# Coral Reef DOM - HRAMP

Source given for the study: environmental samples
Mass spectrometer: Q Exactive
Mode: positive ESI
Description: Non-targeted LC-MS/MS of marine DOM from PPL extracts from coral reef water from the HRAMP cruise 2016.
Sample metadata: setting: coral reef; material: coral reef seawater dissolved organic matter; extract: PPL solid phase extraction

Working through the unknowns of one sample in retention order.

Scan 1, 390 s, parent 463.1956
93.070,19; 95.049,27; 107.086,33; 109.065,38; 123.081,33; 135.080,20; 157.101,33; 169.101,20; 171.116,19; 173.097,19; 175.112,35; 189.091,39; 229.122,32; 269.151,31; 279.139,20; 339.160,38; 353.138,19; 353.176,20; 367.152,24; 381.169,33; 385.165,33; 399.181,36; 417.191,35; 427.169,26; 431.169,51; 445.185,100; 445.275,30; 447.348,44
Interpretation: Low-mass fragments fit 171.116 C13H15+, 169.101 C13H13+, 157.101 C12H13+, 135.080 C9H11O+, 123.081 C8H11O+, 109.065 C7H9O+, 107.086 C8H11+, 93.070 C7H9+. No formula scored well. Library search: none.

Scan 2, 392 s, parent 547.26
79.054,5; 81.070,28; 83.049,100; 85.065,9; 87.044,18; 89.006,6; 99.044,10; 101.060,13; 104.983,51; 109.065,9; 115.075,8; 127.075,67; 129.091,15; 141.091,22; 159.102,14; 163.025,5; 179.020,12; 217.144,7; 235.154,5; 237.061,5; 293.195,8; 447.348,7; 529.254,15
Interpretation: Low-mass fragments fit 159.102 C8H15O3+, 141.091 C8H13O2+, 129.091 C7H13O2+, 127.075 C7H11O2+, 115.075 C6H11O2+, 109.065 C7H9O+, 101.060 C5H9O2+, 99.044 C5H7O2+, 87.044 C4H7O2+, 85.065 C5H9O+, 83.049 C5H7O+, 81.070 C6H9+, 79.054 C6H7+. No formula scored well. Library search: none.

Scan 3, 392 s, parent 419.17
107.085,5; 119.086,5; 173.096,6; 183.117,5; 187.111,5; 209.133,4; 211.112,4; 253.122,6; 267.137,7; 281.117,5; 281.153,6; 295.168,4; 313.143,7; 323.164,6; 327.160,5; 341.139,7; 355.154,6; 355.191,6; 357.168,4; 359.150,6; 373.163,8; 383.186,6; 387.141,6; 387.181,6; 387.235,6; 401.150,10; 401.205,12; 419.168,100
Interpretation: Low-mass fragments fit 119.086 C9H11+, 107.085 C8H11+. No formula scored well. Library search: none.

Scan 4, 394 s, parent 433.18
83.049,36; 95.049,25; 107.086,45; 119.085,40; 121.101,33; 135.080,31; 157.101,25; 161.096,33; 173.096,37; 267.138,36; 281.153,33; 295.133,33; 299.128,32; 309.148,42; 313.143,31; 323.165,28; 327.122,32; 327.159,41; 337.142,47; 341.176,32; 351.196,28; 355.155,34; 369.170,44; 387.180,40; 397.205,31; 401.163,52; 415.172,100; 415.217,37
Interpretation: Low-mass fragments fit 135.080 C9H11O+, 121.101 C9H13+, 119.085 C9H11+, 107.086 C8H11+, 83.049 C5H7O+. No formula scored well. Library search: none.

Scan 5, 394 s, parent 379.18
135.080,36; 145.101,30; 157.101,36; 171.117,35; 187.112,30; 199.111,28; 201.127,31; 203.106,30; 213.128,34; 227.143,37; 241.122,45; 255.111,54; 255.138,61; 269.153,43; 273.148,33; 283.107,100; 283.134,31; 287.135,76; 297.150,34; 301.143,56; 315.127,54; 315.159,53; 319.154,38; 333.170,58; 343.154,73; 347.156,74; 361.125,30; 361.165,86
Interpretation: Reads as metal adduct ion. (p = 0.56)

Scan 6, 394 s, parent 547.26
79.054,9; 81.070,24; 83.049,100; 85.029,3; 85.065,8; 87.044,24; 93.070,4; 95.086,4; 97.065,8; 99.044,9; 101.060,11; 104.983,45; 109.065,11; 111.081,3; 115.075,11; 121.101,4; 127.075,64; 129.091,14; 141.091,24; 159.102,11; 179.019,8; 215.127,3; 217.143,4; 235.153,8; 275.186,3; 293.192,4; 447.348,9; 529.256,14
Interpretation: Low-mass fragments fit 159.102 C8H15O3+, 129.091 C7H13O2+, 127.075 C7H11O2+, 115.075 C6H11O2+, 109.065 C7H9O+, 101.060 C5H9O2+, 99.044 C5H7O2+, 97.065 C6H9O+, 87.044 C4H7O2+, 85.065 C5H9O+, 83.049 C5H7O+, 81.070 C6H9+, 79.054 C6H7+. No formula scored well. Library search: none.

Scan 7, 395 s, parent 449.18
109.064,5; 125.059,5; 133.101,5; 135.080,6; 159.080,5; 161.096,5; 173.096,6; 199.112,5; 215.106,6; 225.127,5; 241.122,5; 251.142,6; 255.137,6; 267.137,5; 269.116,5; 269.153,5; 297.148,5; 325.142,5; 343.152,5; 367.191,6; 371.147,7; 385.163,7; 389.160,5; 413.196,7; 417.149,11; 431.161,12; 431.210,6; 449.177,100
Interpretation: Low-mass fragments fit 133.101 C10H13+. No formula scored well. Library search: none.

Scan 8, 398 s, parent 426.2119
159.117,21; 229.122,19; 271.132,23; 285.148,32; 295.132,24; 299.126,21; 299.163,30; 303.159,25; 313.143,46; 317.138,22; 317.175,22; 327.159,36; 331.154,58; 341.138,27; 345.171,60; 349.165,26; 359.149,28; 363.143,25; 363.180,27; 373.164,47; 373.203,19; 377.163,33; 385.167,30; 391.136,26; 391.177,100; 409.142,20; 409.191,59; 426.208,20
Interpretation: Low-mass fragments fit 159.117 C12H15+. No formula scored well. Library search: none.

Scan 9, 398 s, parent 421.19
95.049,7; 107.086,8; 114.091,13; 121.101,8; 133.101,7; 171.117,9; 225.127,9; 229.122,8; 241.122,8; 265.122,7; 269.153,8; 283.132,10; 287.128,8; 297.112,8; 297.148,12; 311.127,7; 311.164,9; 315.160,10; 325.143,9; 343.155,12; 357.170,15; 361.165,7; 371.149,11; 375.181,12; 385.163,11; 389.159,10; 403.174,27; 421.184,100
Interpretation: Low-mass fragments fit 171.117 C13H15+, 133.101 C10H13+, 121.101 C9H13+, 114.091 C6H12NO+, 107.086 C8H11+, 95.049 C6H7O+. No formula scored well. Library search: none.

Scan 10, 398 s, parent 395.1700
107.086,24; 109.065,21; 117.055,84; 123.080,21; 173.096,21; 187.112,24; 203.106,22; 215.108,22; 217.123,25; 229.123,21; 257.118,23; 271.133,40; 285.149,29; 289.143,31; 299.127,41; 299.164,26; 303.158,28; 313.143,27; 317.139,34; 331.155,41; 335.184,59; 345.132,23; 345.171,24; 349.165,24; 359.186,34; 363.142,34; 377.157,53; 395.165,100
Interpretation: Low-mass fragments fit 123.080 C8H11O+, 117.055 C5H9O3+, 109.065 C7H9O+, 107.086 C8H11+. No formula scored well. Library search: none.

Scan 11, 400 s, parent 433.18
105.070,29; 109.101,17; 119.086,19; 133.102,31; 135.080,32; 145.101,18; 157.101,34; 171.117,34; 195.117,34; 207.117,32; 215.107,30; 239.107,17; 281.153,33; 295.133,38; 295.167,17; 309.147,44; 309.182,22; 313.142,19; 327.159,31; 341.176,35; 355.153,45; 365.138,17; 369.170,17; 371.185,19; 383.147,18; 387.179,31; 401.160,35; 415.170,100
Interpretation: Low-mass fragments fit 171.117 C13H15+, 157.101 C12H13+, 145.101 C11H13+, 135.080 C9H11O+, 133.102 C10H13+, 119.086 C9H11+, 109.101 C8H13+, 105.070 C8H9+. No formula scored well. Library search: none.

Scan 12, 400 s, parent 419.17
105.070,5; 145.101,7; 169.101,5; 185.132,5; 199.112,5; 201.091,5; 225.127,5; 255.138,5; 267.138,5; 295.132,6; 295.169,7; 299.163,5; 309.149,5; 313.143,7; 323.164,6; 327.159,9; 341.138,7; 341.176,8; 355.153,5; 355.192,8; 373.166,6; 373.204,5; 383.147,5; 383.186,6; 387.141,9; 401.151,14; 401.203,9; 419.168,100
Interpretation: Low-mass fragments fit 169.101 C13H13+, 145.101 C11H13+, 105.070 C8H9+. No formula scored well. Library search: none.

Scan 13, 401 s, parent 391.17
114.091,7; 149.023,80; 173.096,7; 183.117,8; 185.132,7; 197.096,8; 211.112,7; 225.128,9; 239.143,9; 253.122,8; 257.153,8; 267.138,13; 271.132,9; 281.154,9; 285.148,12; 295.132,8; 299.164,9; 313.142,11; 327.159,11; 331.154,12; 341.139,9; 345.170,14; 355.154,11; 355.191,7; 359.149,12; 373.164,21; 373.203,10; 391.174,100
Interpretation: Low-mass fragments fit 114.091 C6H12NO+. No formula scored well. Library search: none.

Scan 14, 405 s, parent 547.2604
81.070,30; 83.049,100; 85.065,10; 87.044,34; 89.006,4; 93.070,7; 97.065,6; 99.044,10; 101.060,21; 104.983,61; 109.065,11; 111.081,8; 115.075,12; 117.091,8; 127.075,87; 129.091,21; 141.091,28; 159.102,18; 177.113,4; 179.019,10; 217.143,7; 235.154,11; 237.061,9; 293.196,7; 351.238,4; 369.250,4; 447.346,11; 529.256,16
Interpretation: Low-mass fragments fit 159.102 C8H15O3+, 141.091 C8H13O2+, 129.091 C7H13O2+, 127.075 C7H11O2+, 117.091 C6H13O2+, 115.075 C6H11O2+, 111.081 C7H11O+, 109.065 C7H9O+, 101.060 C5H9O2+, 99.044 C5H7O2+, 97.065 C6H9O+, 93.070 C7H9+, 87.044 C4H7O2+, 85.065 C5H9O+, 83.049 C5H7O+, 81.070 C6H9+. No formula scored well. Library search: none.

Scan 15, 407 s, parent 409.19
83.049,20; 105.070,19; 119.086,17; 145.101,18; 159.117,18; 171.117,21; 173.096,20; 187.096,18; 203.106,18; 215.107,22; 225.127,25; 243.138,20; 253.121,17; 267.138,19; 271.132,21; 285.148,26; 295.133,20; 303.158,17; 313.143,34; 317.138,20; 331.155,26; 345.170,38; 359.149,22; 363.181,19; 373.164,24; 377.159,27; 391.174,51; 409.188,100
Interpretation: Probably not a sample metabolite as such: calcium adduct ion, CaC17H36NO5Cl+. This scan alone may not settle the call. (p = 0.79)

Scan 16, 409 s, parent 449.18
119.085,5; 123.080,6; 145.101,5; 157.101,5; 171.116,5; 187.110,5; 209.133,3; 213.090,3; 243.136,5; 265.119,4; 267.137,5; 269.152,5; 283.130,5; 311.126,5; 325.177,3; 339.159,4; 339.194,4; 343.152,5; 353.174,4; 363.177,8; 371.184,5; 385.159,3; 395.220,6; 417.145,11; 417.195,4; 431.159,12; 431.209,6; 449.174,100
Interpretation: Low-mass fragments fit 145.101 C11H13+. No formula scored well. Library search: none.

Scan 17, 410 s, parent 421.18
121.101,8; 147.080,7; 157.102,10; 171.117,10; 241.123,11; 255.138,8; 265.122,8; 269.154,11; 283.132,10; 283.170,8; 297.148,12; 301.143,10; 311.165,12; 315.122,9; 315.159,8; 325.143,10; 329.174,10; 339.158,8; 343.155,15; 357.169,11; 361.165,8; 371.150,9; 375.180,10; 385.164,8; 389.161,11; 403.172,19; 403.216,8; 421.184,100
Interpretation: Low-mass fragments fit 171.117 C13H15+, 157.102 C12H13+, 121.101 C9H13+. No formula scored well. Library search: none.

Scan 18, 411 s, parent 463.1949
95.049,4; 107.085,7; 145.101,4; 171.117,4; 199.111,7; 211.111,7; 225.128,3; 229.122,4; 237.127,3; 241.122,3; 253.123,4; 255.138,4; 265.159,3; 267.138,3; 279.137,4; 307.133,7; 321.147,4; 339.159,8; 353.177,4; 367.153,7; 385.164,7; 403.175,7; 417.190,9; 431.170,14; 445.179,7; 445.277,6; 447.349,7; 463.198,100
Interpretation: Low-mass fragments fit 171.117 C13H15+, 145.101 C11H13+, 107.085 C8H11+, 95.049 C6H7O+. No formula scored well. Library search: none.

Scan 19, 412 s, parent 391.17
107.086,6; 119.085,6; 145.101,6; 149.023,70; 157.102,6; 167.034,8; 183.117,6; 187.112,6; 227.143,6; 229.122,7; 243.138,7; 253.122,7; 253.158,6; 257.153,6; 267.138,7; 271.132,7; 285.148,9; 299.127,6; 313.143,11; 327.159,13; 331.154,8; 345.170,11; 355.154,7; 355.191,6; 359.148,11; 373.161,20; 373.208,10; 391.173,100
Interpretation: Low-mass fragments fit 157.102 C12H13+, 145.101 C11H13+, 119.085 C9H11+, 107.086 C8H11+. No formula scored well. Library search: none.
